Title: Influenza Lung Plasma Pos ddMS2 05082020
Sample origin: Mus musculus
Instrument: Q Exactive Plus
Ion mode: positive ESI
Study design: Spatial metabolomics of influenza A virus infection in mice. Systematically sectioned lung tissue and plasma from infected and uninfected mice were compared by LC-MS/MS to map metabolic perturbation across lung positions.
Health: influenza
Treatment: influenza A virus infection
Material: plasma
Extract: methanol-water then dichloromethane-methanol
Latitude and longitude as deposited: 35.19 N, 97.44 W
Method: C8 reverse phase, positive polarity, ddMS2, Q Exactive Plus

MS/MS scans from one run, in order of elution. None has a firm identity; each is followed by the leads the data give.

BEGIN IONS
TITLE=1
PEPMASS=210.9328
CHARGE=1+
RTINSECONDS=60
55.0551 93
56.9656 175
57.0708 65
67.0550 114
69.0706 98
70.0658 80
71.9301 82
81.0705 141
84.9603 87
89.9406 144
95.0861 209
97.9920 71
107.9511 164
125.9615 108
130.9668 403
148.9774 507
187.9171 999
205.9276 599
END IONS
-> Likely iron adduct ion: FeC7H2NO2Na+.

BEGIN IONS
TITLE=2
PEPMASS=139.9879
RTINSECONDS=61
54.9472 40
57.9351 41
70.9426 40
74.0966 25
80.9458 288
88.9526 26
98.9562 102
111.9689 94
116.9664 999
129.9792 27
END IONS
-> Likely inorganic or metal-containing ion.

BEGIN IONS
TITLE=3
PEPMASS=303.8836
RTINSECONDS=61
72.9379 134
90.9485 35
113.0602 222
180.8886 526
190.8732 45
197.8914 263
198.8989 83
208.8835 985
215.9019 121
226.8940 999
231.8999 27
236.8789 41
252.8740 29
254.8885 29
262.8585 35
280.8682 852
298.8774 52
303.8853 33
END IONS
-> Likely inorganic or metal-containing ion.

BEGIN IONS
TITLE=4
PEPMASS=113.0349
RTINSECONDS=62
56.9657 28
57.0344 21 C3H5O+
67.0551 60
68.0504 13
69.0343 65
69.0455 21 C3H5N2+
70.0295 382 C3H4NO+
70.0659 28
71.0499 46
71.9410 60
85.0654 16
90.0014 49
95.0246 30 C4H3N2O+
95.0498 25
96.0086 221 C4H2NO2+
96.0449 27
99.0067 25
113.0351 999 C4H5N2O2+ (precursor)
END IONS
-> Likely Uracil, O=c1cc[nH]c(=O)[nH]1 or a close isomer (C4H4N2O2, [M+H]+).
Structure candidates for C4H4N2O2 [M+H]+, most likely first: Uracil, O=c1cc[nH]c(=O)[nH]1 (0.42); other (0.58)

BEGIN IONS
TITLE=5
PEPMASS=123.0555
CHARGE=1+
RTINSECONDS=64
53.0394 12 C4H5+
67.0551 20 C5H7+
78.0345 6
79.0549 7
80.0502 191 C5H6N+
81.0705 18
95.0498 205
95.0860 9
96.0450 56 C5H6NO+
105.0452 6
106.0293 12 C6H4NO+
123.0557 999 C6H7N2O+ (precursor)
END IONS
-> The ion is C6H7N2O+. Likely class: Pyridines and derivatives.

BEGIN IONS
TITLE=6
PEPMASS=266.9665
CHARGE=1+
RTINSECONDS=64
67.0551 76
69.0708 63
81.0706 78
95.0862 113
98.9847 327 H4O4P+
109.1018 60
113.9643 60
140.9951 999 C2H6O5P+
168.9900 634 C3H6O6P+
192.9117 106
197.8909 82
202.8956 54
220.9075 185
225.8865 52
233.8836 69
243.8681 77
252.8736 156
266.9671 75 C3H9O10P2+ (precursor)
END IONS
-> [M+H]+ of C3H8O10P2; best candidate, uncertain: 2,3-Bisphosphoglyceric acid, O=C(O)C(COP(=O)(O)O)OP(=O)(O)O. This ion alone may not settle the call.

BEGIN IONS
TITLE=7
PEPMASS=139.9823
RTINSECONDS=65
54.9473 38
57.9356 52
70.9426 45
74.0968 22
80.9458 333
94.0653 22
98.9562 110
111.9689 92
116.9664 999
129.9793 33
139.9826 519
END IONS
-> Likely inorganic or metal-containing ion.

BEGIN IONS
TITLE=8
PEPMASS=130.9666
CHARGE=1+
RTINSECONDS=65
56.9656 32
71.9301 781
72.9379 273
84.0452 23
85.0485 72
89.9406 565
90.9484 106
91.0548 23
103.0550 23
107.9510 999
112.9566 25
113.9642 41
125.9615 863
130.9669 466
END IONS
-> Likely inorganic or metal-containing ion.

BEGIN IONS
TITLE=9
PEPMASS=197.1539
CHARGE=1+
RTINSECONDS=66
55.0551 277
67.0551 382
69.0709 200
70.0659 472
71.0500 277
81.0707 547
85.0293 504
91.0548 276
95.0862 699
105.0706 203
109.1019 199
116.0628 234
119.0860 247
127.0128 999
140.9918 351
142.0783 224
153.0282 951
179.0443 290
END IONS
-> Fragments with one fitting formula: 109.1019 C8H13+, 95.0862 C7H11+, 85.0293 C4H5O2+, 81.0707 C6H9+, 71.0500 C4H7O+, 69.0709 C5H9+, 67.0551 C5H7+, 55.0551 C4H7+.

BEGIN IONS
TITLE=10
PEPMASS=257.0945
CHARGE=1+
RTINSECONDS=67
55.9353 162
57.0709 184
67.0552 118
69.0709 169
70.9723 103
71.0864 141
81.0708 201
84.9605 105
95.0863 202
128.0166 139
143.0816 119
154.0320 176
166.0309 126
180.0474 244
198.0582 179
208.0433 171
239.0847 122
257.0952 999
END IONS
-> Likely iron adduct ion: FeC10H21N2O2+. This scan alone may not settle the call.

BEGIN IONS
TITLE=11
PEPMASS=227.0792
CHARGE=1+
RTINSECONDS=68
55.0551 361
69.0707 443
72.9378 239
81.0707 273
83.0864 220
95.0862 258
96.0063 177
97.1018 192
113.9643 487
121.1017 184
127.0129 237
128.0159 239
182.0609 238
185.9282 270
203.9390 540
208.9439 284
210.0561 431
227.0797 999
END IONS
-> The ion is C11H12N2NaO2+. This scan alone may not settle the call.

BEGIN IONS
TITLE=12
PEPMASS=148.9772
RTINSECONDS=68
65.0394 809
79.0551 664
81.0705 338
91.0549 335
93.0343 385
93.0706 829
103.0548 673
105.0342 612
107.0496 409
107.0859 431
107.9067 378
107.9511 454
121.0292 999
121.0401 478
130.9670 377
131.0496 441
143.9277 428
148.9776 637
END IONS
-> Precursor loses H2O to 130.9670.

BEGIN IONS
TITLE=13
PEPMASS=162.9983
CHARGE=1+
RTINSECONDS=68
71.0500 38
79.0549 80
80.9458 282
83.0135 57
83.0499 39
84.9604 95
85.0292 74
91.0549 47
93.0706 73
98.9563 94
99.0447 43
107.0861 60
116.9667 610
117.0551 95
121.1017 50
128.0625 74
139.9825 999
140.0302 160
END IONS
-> Likely inorganic or metal-containing ion. This scan alone may not settle the call.

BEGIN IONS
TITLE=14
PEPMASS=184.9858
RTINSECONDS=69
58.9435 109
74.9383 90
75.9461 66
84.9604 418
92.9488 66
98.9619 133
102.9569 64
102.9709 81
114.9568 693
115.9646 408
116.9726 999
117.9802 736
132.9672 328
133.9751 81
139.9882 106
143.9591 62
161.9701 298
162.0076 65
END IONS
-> Likely inorganic or metal-containing ion.

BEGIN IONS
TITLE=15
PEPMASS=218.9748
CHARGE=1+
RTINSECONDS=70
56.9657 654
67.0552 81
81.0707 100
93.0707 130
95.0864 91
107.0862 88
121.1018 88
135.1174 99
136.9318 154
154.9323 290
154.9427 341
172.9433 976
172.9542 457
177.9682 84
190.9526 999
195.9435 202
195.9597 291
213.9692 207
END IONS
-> Likely inorganic or metal-containing ion.
